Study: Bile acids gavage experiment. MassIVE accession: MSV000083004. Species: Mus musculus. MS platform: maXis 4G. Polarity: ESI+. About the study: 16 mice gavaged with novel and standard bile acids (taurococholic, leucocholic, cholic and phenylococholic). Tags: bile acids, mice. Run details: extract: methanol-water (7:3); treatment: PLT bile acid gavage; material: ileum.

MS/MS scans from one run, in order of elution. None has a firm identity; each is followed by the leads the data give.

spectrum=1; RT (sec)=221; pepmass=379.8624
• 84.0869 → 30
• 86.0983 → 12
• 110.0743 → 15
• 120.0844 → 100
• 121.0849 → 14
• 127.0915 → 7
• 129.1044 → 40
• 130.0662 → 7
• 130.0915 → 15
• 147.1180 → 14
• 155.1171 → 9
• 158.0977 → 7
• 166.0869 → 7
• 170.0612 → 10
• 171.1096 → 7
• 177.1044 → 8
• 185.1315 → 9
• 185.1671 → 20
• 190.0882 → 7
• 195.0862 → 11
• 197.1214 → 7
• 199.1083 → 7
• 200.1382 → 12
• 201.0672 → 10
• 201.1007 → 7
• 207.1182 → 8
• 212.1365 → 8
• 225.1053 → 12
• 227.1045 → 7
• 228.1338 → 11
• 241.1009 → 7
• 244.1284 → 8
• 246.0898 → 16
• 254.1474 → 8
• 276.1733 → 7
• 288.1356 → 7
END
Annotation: By mass alone: 158.0977 C11H12N+, 147.1180 C11H15+, 130.0662 C9H8N+.

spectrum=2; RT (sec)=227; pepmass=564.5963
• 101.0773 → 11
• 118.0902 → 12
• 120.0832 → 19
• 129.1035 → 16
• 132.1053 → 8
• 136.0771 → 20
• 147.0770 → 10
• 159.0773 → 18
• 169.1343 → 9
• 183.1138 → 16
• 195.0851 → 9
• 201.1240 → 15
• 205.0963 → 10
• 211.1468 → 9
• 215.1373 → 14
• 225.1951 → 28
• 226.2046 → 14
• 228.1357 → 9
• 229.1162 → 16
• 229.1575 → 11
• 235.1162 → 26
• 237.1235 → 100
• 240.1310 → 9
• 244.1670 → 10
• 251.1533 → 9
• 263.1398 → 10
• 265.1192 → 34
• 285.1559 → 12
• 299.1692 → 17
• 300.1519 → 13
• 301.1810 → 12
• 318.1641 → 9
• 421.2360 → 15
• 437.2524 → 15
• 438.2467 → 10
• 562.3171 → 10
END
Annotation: By mass alone: 169.1343 C9H17N2O+, 159.0773 C6H11N2O3+, 147.0770 C5H11N2O3+.

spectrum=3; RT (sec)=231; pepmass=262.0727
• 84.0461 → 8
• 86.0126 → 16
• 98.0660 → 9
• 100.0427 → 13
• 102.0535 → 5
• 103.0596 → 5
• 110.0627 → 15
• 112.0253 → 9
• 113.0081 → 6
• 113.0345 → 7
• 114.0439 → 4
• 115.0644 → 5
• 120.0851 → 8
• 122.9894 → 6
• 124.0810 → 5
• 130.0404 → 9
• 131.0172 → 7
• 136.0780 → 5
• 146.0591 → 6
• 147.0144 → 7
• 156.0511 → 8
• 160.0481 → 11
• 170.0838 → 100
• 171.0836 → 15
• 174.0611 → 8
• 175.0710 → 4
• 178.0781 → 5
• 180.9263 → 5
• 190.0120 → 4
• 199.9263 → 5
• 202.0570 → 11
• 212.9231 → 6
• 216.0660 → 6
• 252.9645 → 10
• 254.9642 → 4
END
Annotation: By mass alone: 130.0404 C7H4N3+.

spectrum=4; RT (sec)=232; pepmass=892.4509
• 120.0846 → 18
• 129.1067 → 9
• 147.0767 → 9 C5H11N2O3+
• 168.0707 → 11
• 187.1158 → 10
• 196.0664 → 11
• 201.1216 → 13
• 217.1205 → 10 C10H13N6+
• 229.1552 → 16 C11H21N2O3+
• 237.1377 → 11 C13H19NO3+•
• 261.1396 → 10 C18H17N2+
• 284.1476 → 9 C10H18N7O3+
• 301.1579 → 9
• 331.1279 → 11 C13H15N8O3+
• 341.1729 → 10
• 365.1665 → 9 C25H21N2O+
• 373.2267 → 9
• 383.1535 → 10
• 385.1854 → 19 C15H25N6O6+
• 441.1704 → 10
• 465.2294 → 9
• 474.2376 → 11
• 487.1405 → 10 C28H23O8+
• 498.2777 → 9
• 531.2546 → 100
• 532.2609 → 38
• 533.2584 → 15
• 622.2990 → 9
• 645.3330 → 11
• 694.3004 → 10 C36H44N3O11+
• 695.3232 → 14
• 703.3053 → 11
• 883.4174 → 10
• 889.4832 → 10
• 890.4626 → 12
• 892.4537 → 20 C44H62N9O11+ (precursor)
END
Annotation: Likely CC(C)C(N)C(=O)NC(C(=O)NC(Cc1ccc(O)cc1)C(=O)N1CCCC1C(=O)NC(Cc1c[nH]c2ccccc12)C(=O)NC(C(=O)NC(CCC(N)=O)C(=O)O)C(C)O)C(C)C or a close isomer (C44H61N9O11, [M+H]+). A better scan would help confirm this.
Possible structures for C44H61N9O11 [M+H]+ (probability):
- 0.72 CC(C)C(N)C(=O)NC(C(=O)NC(Cc1ccc(O)cc1)C(=O)N1CCCC1C(=O)NC(Cc1c[nH]c2ccccc12)C(=O)NC(C(=O)NC(CCC(N)=O)C(=O)O)C(C)O)C(C)C
- 0.28 something else

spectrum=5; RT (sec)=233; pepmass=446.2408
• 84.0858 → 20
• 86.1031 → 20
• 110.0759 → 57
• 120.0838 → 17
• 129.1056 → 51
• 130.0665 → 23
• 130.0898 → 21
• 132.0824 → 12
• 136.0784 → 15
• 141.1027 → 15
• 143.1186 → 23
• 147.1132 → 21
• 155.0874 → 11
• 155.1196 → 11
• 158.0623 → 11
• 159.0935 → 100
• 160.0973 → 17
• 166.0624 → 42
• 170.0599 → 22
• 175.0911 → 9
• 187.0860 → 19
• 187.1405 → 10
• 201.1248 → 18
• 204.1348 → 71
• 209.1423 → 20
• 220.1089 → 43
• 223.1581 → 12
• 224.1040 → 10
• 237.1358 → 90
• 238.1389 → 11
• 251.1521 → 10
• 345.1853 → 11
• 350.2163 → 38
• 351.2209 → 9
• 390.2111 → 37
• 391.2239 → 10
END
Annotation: By mass alone: 147.1132 C6H15N2O2+, 143.1186 C7H15N2O+, 141.1027 C7H13N2O+.

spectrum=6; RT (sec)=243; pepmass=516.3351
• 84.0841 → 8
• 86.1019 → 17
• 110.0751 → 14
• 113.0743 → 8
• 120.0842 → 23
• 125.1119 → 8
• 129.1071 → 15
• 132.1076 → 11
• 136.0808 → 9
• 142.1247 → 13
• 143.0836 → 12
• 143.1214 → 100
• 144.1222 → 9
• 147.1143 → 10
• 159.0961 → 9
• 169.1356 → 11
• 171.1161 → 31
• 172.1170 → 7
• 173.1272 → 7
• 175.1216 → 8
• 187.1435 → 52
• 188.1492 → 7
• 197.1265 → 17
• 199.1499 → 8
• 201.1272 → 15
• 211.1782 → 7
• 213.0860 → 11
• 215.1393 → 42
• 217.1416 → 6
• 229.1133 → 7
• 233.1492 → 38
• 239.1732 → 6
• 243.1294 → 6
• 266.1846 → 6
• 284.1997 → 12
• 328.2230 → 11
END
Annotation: Tentative composition C24H46N5O7+. A better scan would help confirm this.

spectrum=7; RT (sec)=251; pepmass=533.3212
• 105.0719 → 8
• 126.0252 → 100 C5H6N2S+•
• 135.1198 → 8
• 145.1028 → 12 C11H13+
• 147.1179 → 14 C11H15+
• 148.0069 → 13 C4H6NO3S+
• 157.1048 → 8 C9H17S+
• 159.1177 → 29 C12H15+
• 161.1343 → 30
• 173.1352 → 10
• 175.1136 → 12 C12H15O+
• 175.1480 → 14 C13H19+
• 177.1313 → 10 C9H21OS+
• 185.1368 → 10 C11H21S+
• 187.1485 → 8 C14H19+
• 189.1305 → 8
• 199.1492 → 21 C15H19+
• 208.0652 → 28 C7H14NO4S+
• 209.1316 → 8
• 211.1477 → 10
• 213.1666 → 13
• 227.1786 → 8
• 288.1287 → 10 C13H22NO4S+
• 300.1254 → 13
• 309.2510 → 8
• 314.1407 → 9
• 319.2419 → 17 C16H35N2O2S+
• 337.2511 → 81 C19H33N2O3+
• 338.2535 → 21
• 355.2623 → 25
• 462.2665 → 62
• 463.2679 → 15
• 480.2758 → 26
• 500.2113 → 15
• 518.2238 → 85
• 519.2258 → 26
END
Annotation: Ion C26H49N2O7S+, likely [M+NH4]+ of C26H45NO7S; structure open.
Possible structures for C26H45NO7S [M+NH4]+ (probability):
- 0.27 taurohyocholic acid, CC(CCC(=O)NCCS(=O)(=O)O)C1CCC2C3C(O)C(O)C4CC(O)CCC4(C)C3CCC12C
- 0.05 CC(CCC(=O)NCCS(=O)(=O)O)C1CCC2C3(O)CCC4CC(O)CCC4(C)C3CC(O)C12C
- 0.04 CC(CCC(=O)NCCS(=O)(=O)O)C1CCC2(O)C3C(O)CC4CC(O)CCC4(C)C3CCC12C
- 0.64 something else

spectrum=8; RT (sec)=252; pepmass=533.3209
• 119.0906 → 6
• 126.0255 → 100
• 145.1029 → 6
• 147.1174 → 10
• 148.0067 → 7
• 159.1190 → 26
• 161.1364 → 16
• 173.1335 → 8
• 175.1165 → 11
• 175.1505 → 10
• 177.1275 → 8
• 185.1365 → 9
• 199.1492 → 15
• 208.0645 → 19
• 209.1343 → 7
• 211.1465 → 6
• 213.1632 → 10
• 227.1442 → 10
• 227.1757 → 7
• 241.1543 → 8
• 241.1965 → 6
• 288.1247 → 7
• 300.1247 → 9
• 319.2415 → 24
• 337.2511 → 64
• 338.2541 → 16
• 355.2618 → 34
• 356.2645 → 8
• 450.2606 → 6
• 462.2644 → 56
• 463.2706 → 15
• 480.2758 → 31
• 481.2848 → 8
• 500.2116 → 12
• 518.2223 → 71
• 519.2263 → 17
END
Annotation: Ion C26H49N2O7S+, likely [M+NH4]+ of C26H45NO7S; structure open.

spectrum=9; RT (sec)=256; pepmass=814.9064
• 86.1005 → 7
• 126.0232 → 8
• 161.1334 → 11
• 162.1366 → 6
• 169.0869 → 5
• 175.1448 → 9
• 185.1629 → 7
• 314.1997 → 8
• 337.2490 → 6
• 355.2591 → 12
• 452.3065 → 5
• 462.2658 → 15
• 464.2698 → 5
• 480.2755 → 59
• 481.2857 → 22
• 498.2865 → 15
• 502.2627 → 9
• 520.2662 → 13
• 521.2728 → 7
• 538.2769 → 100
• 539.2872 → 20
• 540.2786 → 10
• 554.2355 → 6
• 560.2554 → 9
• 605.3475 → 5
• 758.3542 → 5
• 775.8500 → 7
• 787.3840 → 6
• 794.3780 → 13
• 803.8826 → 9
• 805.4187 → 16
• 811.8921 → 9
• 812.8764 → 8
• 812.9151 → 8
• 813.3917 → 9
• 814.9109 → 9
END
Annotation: By mass alone: 169.0869 C9H13O3+, 161.1334 C12H17+.

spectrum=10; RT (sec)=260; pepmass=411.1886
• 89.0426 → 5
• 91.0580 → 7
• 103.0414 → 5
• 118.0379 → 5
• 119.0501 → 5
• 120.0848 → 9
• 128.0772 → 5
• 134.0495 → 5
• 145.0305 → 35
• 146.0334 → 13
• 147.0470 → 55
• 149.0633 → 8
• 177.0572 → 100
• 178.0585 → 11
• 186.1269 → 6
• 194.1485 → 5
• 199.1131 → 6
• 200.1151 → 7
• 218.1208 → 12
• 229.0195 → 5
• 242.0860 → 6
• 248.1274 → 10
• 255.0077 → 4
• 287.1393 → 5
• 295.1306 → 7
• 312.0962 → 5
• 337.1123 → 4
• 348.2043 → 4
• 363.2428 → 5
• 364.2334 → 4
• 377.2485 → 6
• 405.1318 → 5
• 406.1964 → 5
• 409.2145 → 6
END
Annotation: Tentative composition C23H27N2O5+. A better scan would help confirm this.

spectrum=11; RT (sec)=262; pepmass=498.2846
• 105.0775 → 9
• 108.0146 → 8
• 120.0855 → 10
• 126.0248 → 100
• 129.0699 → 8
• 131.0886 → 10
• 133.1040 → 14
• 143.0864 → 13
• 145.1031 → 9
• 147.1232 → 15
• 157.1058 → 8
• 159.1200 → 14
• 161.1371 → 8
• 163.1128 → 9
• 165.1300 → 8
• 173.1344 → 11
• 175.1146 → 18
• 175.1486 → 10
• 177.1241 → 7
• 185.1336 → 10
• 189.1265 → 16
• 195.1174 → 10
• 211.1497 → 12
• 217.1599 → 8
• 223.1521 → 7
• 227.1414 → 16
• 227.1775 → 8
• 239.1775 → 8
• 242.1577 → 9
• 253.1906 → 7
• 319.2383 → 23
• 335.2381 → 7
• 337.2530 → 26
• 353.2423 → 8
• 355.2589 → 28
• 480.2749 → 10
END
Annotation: Composition C26H44NO6S+; not identified further.

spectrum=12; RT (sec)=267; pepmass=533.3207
• 126.0242 → 90 C5H6N2S+•
• 131.0865 → 11 C10H11+
• 145.1040 → 9
• 148.0065 → 100 C4H6NO3S+
• 159.0966 → 12 C7H15N2S+
• 159.1163 → 15
• 161.1361 → 17 C9H21S+
• 175.1523 → 11 C10H23S+
• 185.1338 → 14 C14H17+
• 199.1499 → 12 C15H19+
• 201.1238 → 9 C9H17N2O3+
• 208.0654 → 21 C7H14NO4S+
• 211.1499 → 13 C16H19+
• 213.1670 → 27
• 215.1437 → 10 C15H19O+
• 225.1631 → 9
• 227.1439 → 14 C16H19O+
• 255.1763 → 11 C18H23O+
• 319.2372 → 12
• 335.2338 → 26 C19H31N2O3+
• 337.2527 → 36 C16H37N2O3S+
• 338.2539 → 16
• 353.2437 → 19
• 355.2606 → 21 C19H35N2O4+
• 371.2543 → 11 C23H35N2S+
• 393.2391 → 11
• 411.2510 → 49 C21H35N2O6+
• 462.2679 → 43 C26H40NO4S+ (loss of H9NO3)
• 463.2681 → 10
• 478.2616 → 16
• 480.2775 → 28
• 481.2799 → 15
• 496.2634 → 13
• 518.2517 → 39
• 518.3146 → 11
• 519.2231 → 13
END
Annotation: [M+NH4]+ of C26H45NO7S; a weak lead is Taurocholic acid, CC(CCC(=O)NCCS(=O)(=O)O)C1CCC2C3C(O)CC4CC(O)CCC4(C)C3CC(O)C12C or something close to it.
Possible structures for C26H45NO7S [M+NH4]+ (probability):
- 0.14 taurohyocholic acid, CC(CCC(=O)NCCS(=O)(=O)O)C1CCC2C3C(O)C(O)C4CC(O)CCC4(C)C3CCC12C
- 0.08 CC(CCC(=O)NCCS(=O)(=O)O)C1CCC2C3(O)CCC4CC(O)CCC4(C)C3CC(O)C12C
- 0.04 CC(CCC(=O)NCCS(=O)(=O)O)C1CCC2C3C(O)CC4CC(O)CCC4(C)C3(O)CCC12C
- 0.04 CC(CCC(=O)NCCS(=O)(=O)O)C1CCC2(O)C3C(O)CC4CC(O)CCC4(C)C3CCC12C
- 0.03 Taurocholic acid, CC(CCC(=O)NCCS(=O)(=O)O)C1CCC2C3C(O)CC4CC(O)CCC4(C)C3CC(O)C12C
- 0.67 something else

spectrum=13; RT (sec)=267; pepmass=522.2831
• 84.0512 → 6
• 86.1023 → 5
• 105.0779 → 4
• 110.0746 → 12
• 120.0822 → 4 C8H10N+
• 126.0221 → 6 C2H8NO3S+
• 128.0215 → 5
• 129.1064 → 15
• 137.0536 → 4
• 148.0053 → 100 C2H7NNaO3S+
• 150.0047 → 5 C3H4NO6+
• 155.0868 → 5
• 157.1327 → 5
• 159.0736 → 5
• 183.1500 → 4
• 185.0930 → 5
• 185.1323 → 10
• 191.1099 → 4
• 191.1412 → 4 C11H20NaO+
• 223.1621 → 6
• 233.1400 → 4 C11H21O5+
• 234.1500 → 5 C14H20NO2+
• 238.1192 → 5
• 302.1645 → 5
• 329.1419 → 5 C14H26NaO5S+
• 332.1686 → 4
• 345.0400 → 5
• 357.1534 → 4
• 361.2506 → 5
• 486.2586 → 35
• 487.2923 → 5
• 488.2416 → 4
• 504.2754 → 12
END
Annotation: [M+Na]+ of C26H45NO6S; a weak lead is Taurochenodeoxycholic acid, CC(CCC(=O)NCCS(=O)(=O)O)C1CCC2C3C(O)CC4CC(O)CCC4(C)C3CCC12C or something close to it.

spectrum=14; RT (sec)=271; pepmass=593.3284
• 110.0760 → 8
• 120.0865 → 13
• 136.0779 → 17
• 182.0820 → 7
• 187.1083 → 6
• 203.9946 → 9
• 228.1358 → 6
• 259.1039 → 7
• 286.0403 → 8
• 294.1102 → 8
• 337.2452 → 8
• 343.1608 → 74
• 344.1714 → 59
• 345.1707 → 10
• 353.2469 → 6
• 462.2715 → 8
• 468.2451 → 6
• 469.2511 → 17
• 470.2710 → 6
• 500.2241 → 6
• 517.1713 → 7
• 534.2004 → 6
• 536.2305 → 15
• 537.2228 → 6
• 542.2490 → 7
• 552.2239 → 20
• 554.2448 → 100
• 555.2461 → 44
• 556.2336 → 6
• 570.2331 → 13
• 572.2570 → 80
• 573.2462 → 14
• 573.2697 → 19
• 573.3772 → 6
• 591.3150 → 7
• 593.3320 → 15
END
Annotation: Ion C33H45N4O6+, likely [M+H]+ of C33H44N4O6; structure open. Much of the strong signal is not assigned to this ion.

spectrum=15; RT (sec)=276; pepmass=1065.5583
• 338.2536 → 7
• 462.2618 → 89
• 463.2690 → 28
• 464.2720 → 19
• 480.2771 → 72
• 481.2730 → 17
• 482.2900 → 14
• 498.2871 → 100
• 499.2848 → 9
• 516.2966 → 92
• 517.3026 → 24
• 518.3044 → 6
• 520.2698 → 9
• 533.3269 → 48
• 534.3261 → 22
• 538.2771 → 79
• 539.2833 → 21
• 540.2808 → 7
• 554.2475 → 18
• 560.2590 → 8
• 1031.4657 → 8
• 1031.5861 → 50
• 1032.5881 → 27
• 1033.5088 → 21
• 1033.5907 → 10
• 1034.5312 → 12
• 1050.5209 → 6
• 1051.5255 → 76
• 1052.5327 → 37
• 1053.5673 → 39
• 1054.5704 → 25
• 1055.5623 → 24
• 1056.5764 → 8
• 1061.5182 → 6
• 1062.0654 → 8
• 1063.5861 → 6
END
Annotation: Precursor loses CH5N to 1034.5312, H2S to 1031.5861.
